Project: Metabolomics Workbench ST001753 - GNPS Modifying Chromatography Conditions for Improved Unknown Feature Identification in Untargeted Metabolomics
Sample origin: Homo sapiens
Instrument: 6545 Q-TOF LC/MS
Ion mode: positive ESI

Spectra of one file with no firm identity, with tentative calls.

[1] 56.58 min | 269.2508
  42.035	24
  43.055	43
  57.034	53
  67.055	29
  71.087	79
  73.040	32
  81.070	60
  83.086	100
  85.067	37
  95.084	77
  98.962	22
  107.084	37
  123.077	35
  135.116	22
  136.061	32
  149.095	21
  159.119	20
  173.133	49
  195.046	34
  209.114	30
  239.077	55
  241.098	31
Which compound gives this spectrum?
Small ions: 67.055 C5H7+, 57.034 C3H5O+, 43.055 C3H7+.

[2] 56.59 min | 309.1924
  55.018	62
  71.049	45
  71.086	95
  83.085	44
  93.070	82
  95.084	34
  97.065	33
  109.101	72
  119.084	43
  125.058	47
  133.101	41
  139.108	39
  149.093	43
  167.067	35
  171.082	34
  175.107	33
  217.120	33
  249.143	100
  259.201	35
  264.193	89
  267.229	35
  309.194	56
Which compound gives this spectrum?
Small ions: 133.101 C10H13+, 109.101 C8H13+, 93.070 C7H9+, 83.085 C6H11+, 71.086 C5H11+, 55.018 C3H3O+.

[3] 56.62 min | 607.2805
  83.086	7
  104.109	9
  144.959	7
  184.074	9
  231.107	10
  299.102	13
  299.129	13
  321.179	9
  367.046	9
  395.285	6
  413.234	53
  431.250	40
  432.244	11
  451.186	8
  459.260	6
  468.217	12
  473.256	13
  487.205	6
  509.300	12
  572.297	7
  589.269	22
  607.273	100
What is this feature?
Losses from the precursor: H2O to 589.269, H3PO4 to 509.300, C6H8O6 to 431.250. Small ions: 83.086 C6H11+.
